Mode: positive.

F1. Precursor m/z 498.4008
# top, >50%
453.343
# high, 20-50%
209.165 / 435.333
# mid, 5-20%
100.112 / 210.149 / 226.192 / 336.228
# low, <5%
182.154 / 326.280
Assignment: Best ion formula, uncertain: C25H56NO8+. This spectrum alone may not be enough to confirm it. Estimated probability 0.58. Elutes at 4.7 min.
Candidates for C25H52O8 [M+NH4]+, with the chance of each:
- CCCCCCCCCCCOCCOCCOCCOCCOCCOCCOCCO, p=0.35
- something else, p=0.65
Assigned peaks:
- m/z 453.343 C23H49O8+ (loss of C2H7N)
- m/z 435.333 C23H47O7+ (loss of C2H9NO)
- m/z 210.149 C12H20NO2+
- m/z 182.154 C11H20NO+

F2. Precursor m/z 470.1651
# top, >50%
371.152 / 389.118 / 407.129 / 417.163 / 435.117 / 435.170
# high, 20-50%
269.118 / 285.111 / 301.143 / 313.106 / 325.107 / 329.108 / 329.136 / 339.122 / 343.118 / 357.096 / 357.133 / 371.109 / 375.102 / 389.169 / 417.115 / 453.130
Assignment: Best ion formula, uncertain: C21H28NO11+. Another ion of the same compound would help confirm this. Estimated probability 0.79. Elutes at 4.2 min.
Assigned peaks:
- m/z 417.163 C18H27NO10+•
- m/z 357.133 C20H21O6+ (loss of CH7NO5)
- m/z 357.096 C19H17O7+ (loss of C2H11NO4)
- m/z 343.118 C19H19O6+ (loss of C2H9NO5)
- m/z 339.122 C20H19O5+ (loss of CH9NO6)
- m/z 329.108 C11H21O11+ (loss of C10H7N)
- m/z 325.107 C19H17O5+ (loss of C2H11NO6)
- m/z 313.106 C18H17O5+ (loss of C3H11NO6)
- m/z 301.143 C18H21O4+ (loss of C3H7NO7)
- m/z 285.111 C17H17O4+ (loss of C4H11NO7)
- m/z 269.118 C17H17O3+

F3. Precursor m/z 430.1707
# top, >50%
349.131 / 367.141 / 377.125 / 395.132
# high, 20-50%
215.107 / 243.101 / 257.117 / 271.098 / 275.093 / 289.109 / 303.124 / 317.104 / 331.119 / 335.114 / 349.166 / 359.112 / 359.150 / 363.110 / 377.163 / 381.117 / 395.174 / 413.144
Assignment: Best ion formula, uncertain: C19H28NO10+. Another ion of the same compound would help confirm this. Elutes at 4.2 min.

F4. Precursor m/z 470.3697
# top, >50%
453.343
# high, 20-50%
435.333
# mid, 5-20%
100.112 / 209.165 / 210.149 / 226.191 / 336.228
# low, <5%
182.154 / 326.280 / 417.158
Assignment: Tentatively O=C1CCCCC(=O)NCCCCCCNC(=O)CCCCC(=O)NCCCCCCN1 (C24H44N4O4, [M+NH4]+). Class: Lactams. Estimated probability 0.68. Elutes at 4.7 min.
Candidates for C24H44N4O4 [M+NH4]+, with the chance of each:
- O=C1CCCCC(=O)NCCCCCCNC(=O)CCCCC(=O)NCCCCCCN1, p=0.68
- something else, p=0.32
Assigned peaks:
- m/z 453.343 C24H45N4O4+ (loss of NH3)
- m/z 435.333 C24H43N4O3+ (loss of H2O + NH3)
- m/z 226.191 C12H24N3O+
- m/z 210.149 C12H20NO2+
- m/z 209.165 C12H21N2O+
- m/z 100.112 C6H14N+

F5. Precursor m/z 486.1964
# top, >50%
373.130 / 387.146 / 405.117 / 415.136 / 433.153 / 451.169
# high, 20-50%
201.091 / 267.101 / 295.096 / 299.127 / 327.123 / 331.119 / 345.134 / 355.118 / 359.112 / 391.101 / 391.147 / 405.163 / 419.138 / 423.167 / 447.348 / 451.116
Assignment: Composition C22H32NO11+; not identified further. Estimated probability 0.99. Elutes at 4.2 min.
Assigned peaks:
- m/z 405.163 C17H27NO10+•
- m/z 405.117 C20H21O9+ (loss of C2H11NO2)
- m/z 391.147 C16H25NO10+•
- m/z 391.101 C19H19O9+ (loss of C3H13NO2)
- m/z 387.146 C21H23O7+ (loss of CH9NO4)
- m/z 373.130 C20H21O7+ (loss of C2H11NO4)
- m/z 359.112 C19H19O7+ (loss of C3H13NO4)
- m/z 355.118 C20H19O6+ (loss of C2H13NO5)
- m/z 345.134 C19H21O6+ (loss of C3H11NO5)
- m/z 327.123 C19H19O5+ (loss of C3H13NO6)
- m/z 267.101 C17H15O3+
- m/z 201.091 C13H13O2+

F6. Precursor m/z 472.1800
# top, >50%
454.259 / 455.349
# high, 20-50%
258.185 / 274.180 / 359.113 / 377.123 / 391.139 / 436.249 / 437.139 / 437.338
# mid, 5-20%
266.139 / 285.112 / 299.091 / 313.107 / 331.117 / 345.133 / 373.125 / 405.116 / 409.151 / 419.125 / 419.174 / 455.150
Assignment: Composition C21H30NO11+; not identified further. Elutes at 4.7 min.

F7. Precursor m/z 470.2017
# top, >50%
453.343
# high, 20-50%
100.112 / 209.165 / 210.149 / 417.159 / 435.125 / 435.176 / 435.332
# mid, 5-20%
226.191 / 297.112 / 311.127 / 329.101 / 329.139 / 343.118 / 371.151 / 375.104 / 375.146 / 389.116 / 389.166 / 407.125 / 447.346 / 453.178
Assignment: Composition C22H32NO10+; not identified further. This scan alone may not settle the call. Some main peaks are unassigned, so the spectrum may be mixed. Elutes at 4.6 min.

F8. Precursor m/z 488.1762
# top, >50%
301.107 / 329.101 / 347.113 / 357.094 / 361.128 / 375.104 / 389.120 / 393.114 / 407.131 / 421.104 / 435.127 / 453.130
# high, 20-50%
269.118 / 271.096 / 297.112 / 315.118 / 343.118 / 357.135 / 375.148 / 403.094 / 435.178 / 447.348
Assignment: Composition C21H30NO12+; not identified further. This scan alone may not settle the call. Elutes at 4.5 min.

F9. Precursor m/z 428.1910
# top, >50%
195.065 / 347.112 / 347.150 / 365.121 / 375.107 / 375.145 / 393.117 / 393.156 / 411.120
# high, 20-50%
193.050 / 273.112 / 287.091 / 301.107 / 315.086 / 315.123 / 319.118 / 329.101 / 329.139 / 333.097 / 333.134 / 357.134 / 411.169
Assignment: C20H30NO9+; most likely C20H26O9 as [M+NH4]+. No structure assigned. Estimated probability 0.92. Elutes at 4.2 min.
Assigned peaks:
- m/z 393.156 C20H25O8+ (loss of H2O + NH3)
- m/z 375.145 C20H23O7+ (loss of 2 H2O + NH3)
- m/z 357.134 C20H21O6+ (loss of H9NO3)
- m/z 347.150 C19H23O6+ (loss of CH7NO3)
- m/z 347.112 C18H19O7+ (loss of C2H11NO2)
- m/z 333.134 C18H21O6+ (loss of C2H9NO3)
- m/z 333.097 C17H17O7+ (loss of C3H13NO2)
- m/z 329.139 C19H21O5+ (loss of CH9NO4)
- m/z 329.101 C18H17O6+ (loss of C2H13NO3)
- m/z 319.118 C17H19O6+ (loss of C3H11NO3)
- m/z 315.123 C18H19O5+ (loss of C2H11NO4)
- m/z 315.086 C17H15O6+ (loss of C3H15NO3)
- m/z 301.107 C17H17O5+ (loss of C3H13NO4)
- m/z 195.065 C10H11O4+
- m/z 193.050 C10H9O4+

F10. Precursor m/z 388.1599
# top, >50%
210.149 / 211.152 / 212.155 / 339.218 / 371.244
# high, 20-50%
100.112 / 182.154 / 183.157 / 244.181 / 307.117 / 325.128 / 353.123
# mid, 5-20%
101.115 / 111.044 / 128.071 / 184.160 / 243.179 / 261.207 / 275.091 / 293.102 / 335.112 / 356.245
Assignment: Composition C17H26NO9+; not identified further. Elutes at 4.8 min.

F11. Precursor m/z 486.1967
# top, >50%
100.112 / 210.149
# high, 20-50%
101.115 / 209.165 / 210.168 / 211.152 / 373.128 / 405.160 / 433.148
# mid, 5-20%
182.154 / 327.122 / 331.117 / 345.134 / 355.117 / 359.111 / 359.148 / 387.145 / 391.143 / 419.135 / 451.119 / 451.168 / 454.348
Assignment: Best ion formula, uncertain: C22H32NO11+. Estimated probability 0.64. Elutes at 4.6 min.
Assigned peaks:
- m/z 433.148 C22H25O9+ (loss of 2 H2O + NH3)
- m/z 419.135 C21H23O9+ (loss of CH9NO2)
- m/z 387.145 C21H23O7+ (loss of CH9NO4)
- m/z 373.128 C20H21O7+ (loss of C2H11NO4)
- m/z 359.148 C20H23O6+ (loss of C2H9NO5)
- m/z 359.111 C19H19O7+ (loss of C3H13NO4)
- m/z 355.117 C20H19O6+ (loss of C2H13NO5)
- m/z 345.134 C19H21O6+ (loss of C3H11NO5)
- m/z 327.122 C19H19O5+ (loss of C3H13NO6)
- m/z 210.149 C12H20NO2+
- m/z 182.154 C11H20NO+

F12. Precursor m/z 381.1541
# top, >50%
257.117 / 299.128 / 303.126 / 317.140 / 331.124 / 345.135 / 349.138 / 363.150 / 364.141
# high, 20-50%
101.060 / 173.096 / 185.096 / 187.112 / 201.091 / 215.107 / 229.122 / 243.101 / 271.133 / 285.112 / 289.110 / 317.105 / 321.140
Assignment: Neutral losses: C6H12O6 to 201.091. By mass alone: 101.060 C5H9O2+. Formula: undetermined. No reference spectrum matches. Elutes at 4.3 min.

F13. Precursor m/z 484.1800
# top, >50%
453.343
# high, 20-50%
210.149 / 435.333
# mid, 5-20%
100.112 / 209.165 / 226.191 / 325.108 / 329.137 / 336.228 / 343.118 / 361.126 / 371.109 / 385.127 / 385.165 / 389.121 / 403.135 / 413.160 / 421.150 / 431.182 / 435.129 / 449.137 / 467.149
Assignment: Best ion formula, uncertain: C22H30NO11+. This scan alone may not settle the call. Some main peaks are unassigned, so the spectrum may be mixed. Elutes at 4.7 min.

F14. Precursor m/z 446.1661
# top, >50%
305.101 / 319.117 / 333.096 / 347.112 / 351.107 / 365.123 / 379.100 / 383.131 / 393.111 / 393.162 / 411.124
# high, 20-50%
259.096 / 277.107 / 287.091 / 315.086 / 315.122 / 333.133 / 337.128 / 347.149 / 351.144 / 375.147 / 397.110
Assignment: Best ion formula, uncertain: C19H28NO11+. Estimated probability 0.69. Elutes at 4.3 min.
Assigned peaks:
- m/z 393.162 C16H27NO10+•
- m/z 365.123 C18H21O8+ (loss of CH7NO3)
- m/z 351.144 C18H23O7+ (loss of CH5NO4)
- m/z 351.107 C17H19O8+ (loss of C2H9NO3)
- m/z 347.112 C18H19O7+ (loss of CH9NO4)
- m/z 337.128 C17H21O7+ (loss of C2H7NO4)
- m/z 333.133 C18H21O6+ (loss of CH7NO5)
- m/z 333.096 C17H17O7+ (loss of C2H11NO4)
- m/z 319.117 C17H19O6+ (loss of C2H9NO5)
- m/z 315.122 C18H19O5+ (loss of CH9NO6)
- m/z 315.086 C17H15O6+ (loss of C2H13NO5)
- m/z 305.101 C16H17O6+ (loss of C3H11NO5)
- m/z 287.091 C16H15O5+ (loss of C3H13NO6)
- m/z 277.107 C15H17O5+ (loss of C4H11NO6)

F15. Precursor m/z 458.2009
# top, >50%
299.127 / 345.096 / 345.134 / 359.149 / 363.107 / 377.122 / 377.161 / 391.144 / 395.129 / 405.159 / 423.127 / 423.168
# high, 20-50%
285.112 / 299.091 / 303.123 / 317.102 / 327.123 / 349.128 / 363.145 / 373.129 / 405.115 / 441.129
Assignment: C21H32NO10+; most likely C21H28O10 as [M+NH4]+. No structure assigned. Estimated probability 0.95. Elutes at 4.7 min.
Assigned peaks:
- m/z 377.161 C20H25O7+ (loss of CH7NO3)
- m/z 377.122 C19H21O8+ (loss of C2H11NO2)
- m/z 373.129 C20H21O7+ (loss of CH11NO3)
- m/z 363.145 C19H23O7+ (loss of C2H9NO3)
- m/z 363.107 C18H19O8+ (loss of C3H13NO2)
- m/z 359.149 C20H23O6+ (loss of CH9NO4)
- m/z 349.128 C18H21O7+ (loss of C3H11NO3)
- m/z 345.134 C19H21O6+ (loss of C2H11NO4)
- m/z 345.096 C18H17O7+ (loss of C3H15NO3)
- m/z 327.123 C19H19O5+ (loss of C2H13NO5)
- m/z 299.127 C18H19O4+ (loss of C3H13NO6)

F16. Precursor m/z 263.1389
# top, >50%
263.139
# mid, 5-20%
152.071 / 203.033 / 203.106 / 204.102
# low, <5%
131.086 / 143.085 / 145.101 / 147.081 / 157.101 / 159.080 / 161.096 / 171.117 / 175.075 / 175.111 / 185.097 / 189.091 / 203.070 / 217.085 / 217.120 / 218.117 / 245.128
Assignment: Composition C14H19N2O3+; not identified further. This scan alone may not settle the call. Estimated probability 0.95. Elutes at 4.6 min.
Assigned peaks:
- m/z 263.139 C14H19N2O3+ precursor
- m/z 245.128 C14H17N2O2+ (loss of H2O)
- m/z 218.117 C13H16NO2+ (loss of CH3NO)
- m/z 217.085 C13H13O3+ (loss of CH6N2)
- m/z 204.102 C12H14NO2+ (loss of C2H5NO)
- m/z 203.106 C13H15O2+ (loss of CH4N2O)
- m/z 203.070 C12H11O3+ (loss of C2H8N2)
- m/z 189.091 C12H13O2+ (loss of C2H6N2O)
- m/z 185.097 C13H13O+ (loss of CH6N2O2)
- m/z 175.111 C12H15O+ (loss of C2H4N2O2)
- m/z 175.075 C11H11O2+ (loss of C3H8N2O)
- m/z 171.117 C13H15+ (loss of CH4N2O3)
- m/z 161.096 C11H13O+ (loss of C3H6N2O2)
- m/z 159.080 C11H11O+ (loss of C3H8N2O2)
- m/z 157.101 C12H13+ (loss of C2H6N2O3)
- m/z 152.071 C8H10NO2+ (loss of C6H9NO)
- m/z 147.081 C10H11O+ (loss of C4H8N2O2)
- m/z 145.101 C11H13+ (loss of C3H6N2O3)
- m/z 143.085 C11H11+ (loss of C3H8N2O3)
- m/z 131.086 C10H11+ (loss of C4H8N2O3)

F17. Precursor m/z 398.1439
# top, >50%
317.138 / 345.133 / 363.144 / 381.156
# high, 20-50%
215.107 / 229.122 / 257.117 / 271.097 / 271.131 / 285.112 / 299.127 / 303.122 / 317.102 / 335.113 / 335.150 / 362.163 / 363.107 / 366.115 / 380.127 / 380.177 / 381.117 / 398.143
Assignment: Composition C18H24NO9+; not identified further. Estimated probability 0.95. Elutes at 4.3 min.
Assigned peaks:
- m/z 398.143 C18H24NO9+ precursor
- m/z 381.117 C18H21O9+ (loss of NH3)
- m/z 363.107 C18H19O8+ (loss of H2O + NH3)
- m/z 335.113 C17H19O7+ (loss of CH5NO2)
- m/z 317.102 C17H17O6+ (loss of CH7NO3)
- m/z 303.122 C17H19O5+ (loss of CH5NO4)
- m/z 285.112 C17H17O4+ (loss of CH7NO5)
- m/z 271.097 C16H15O4+ (loss of C2H9NO5)
- m/z 257.117 C16H17O3+ (loss of C2H7NO6)
- m/z 229.122 C15H17O2+ (loss of C3H7NO7)
- m/z 215.107 C14H15O2+ (loss of C4H9NO7)

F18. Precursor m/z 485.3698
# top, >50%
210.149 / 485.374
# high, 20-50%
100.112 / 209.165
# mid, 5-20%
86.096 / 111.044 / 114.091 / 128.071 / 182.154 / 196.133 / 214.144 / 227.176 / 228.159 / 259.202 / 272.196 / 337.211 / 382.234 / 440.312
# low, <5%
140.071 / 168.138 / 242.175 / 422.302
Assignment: Neutral losses: C2H7N to 440.312. Tentative formulas, best first: C25H49N4O5+ (92% of fragment height); C23H54N2O6P+ (88% of fragment height). The first would be C25H48N4O5 as [M+H]+. Under C25H49N4O5+: fragment formulas: 440.312 C23H42N3O5+, 422.302 C23H40N3O4+, 272.196 C13H26N3O3+, 259.202 C13H27N2O3+, 242.175 C13H24NO3+, 228.159 C12H22NO3+, 227.176 C12H23N2O2+, 214.144 C11H20NO3+, 210.149 C12H20NO2+, 209.165 C12H21N2O+, 196.133 C11H18NO2+, 182.154 C11H20NO+, 168.138 C10H18NO+, 140.071 C7H10NO2+, 128.071 C6H10NO2+, 114.091 C6H12NO+, 111.044 C6H7O2+, 100.112 C6H14N+, 86.096 C5H12N+. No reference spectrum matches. Elutes at 4.6 min.

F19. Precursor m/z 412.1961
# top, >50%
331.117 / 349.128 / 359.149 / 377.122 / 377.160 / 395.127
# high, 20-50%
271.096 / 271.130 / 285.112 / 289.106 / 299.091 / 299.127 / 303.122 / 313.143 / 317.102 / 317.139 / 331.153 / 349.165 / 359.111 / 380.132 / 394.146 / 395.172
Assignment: Composition C20H30NO8+; not identified further. Estimated probability 0.99. Elutes at 4.8 min.
Assigned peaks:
- m/z 395.172 C20H27O8+ (loss of NH3)
- m/z 377.160 C20H25O7+ (loss of H2O + NH3)
- m/z 359.149 C20H23O6+ (loss of 2 H2O + NH3)
- m/z 349.165 C19H25O6+ (loss of CH5NO2)
- m/z 349.128 C18H21O7+ (loss of C2H9NO)
- m/z 331.153 C19H23O5+ (loss of CH7NO3)
- m/z 331.117 C18H19O6+ (loss of C2H11NO2)
- m/z 317.139 C18H21O5+ (loss of C2H9NO3)
- m/z 317.102 C17H17O6+ (loss of C3H13NO2)
- m/z 313.143 C19H21O4+ (loss of CH9NO4)
- m/z 303.122 C17H19O5+ (loss of C3H11NO3)
- m/z 299.127 C18H19O4+ (loss of C2H11NO4)
- m/z 299.091 C17H15O5+ (loss of C3H15NO3)
- m/z 285.112 C17H17O4+ (loss of C3H13NO4)

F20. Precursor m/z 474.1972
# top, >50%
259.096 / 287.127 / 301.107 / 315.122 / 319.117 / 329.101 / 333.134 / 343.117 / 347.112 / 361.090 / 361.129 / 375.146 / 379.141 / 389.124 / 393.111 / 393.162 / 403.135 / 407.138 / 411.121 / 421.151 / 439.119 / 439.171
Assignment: Composition C21H32NO11+; not identified further. Elutes at 4.6 min.

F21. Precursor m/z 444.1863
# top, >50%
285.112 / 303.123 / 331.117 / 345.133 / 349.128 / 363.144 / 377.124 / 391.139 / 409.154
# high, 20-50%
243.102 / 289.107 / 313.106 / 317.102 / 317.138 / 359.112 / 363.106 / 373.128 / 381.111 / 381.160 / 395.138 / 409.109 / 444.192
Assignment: C20H30NO10+; most likely C20H26O10 as [M+NH4]+. No structure assigned. Estimated probability 0.95. Elutes at 4.4 min.
Assigned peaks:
- m/z 391.139 C20H23O8+ (loss of 2 H2O + NH3)
- m/z 377.124 C19H21O8+ (loss of CH9NO2)
- m/z 373.128 C20H21O7+ (loss of H9NO3)
- m/z 363.144 C19H23O7+ (loss of CH7NO3)
- m/z 363.106 C18H19O8+ (loss of C2H11NO2)
- m/z 359.112 C19H19O7+ (loss of CH11NO3)
- m/z 349.128 C18H21O7+ (loss of C2H9NO3)
- m/z 345.133 C19H21O6+ (loss of CH9NO4)
- m/z 331.117 C18H19O6+ (loss of C2H11NO4)
- m/z 317.138 C18H21O5+ (loss of C2H9NO5)
- m/z 317.102 C17H17O6+ (loss of C3H13NO4)
- m/z 313.106 C18H17O5+ (loss of C2H13NO5)
- m/z 303.123 C17H19O5+ (loss of C3H11NO5)
- m/z 285.112 C17H17O4+ (loss of C3H13NO6)
- m/z 243.102 C15H15O3+

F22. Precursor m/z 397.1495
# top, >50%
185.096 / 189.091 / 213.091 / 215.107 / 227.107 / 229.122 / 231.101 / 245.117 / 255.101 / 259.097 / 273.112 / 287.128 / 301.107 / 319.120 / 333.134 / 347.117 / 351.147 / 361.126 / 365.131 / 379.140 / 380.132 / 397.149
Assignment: C19H25O9+; most likely C19H24O9 as [M+H]+. No structure assigned. Estimated probability 0.98. Elutes at 4.5 min.
Assigned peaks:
- m/z 397.149 C19H25O9+ precursor
- m/z 379.140 C19H23O8+ (loss of H2O)
- m/z 333.134 C18H21O6+ (loss of CH2O2 + H2O)
- m/z 301.107 C17H17O5+ (loss of C2H8O4)
- m/z 287.128 C17H19O4+ (loss of C2H6O5)
- m/z 273.112 C16H17O4+ (loss of C3H8O5)
- m/z 259.097 C15H15O4+ (loss of C4H10O5)
- m/z 255.101 C16H15O3+ (loss of C3H10O6)
- m/z 245.117 C15H17O3+ (loss of C4H8O6)
- m/z 231.101 C14H15O3+ (loss of C5H10O6)
- m/z 229.122 C15H17O2+ (loss of C4H8O7)
- m/z 227.107 C15H15O2+ (loss of C4H10O7)
- m/z 215.107 C14H15O2+ (loss of C5H10O7)
- m/z 213.091 C14H13O2+ (loss of C5H12O7)
- m/z 189.091 C12H13O2+
- m/z 185.096 C13H13O+

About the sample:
Source given for the study: environmental samples
MS platform: Q Exactive
Study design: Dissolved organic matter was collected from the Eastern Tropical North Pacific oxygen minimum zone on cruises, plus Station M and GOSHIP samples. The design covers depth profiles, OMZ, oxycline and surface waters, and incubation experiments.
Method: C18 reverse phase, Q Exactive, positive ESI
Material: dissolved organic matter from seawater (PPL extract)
Extract: solid phase extraction (PPL), methanol
Title: Lab ETNP 2017 and 2018
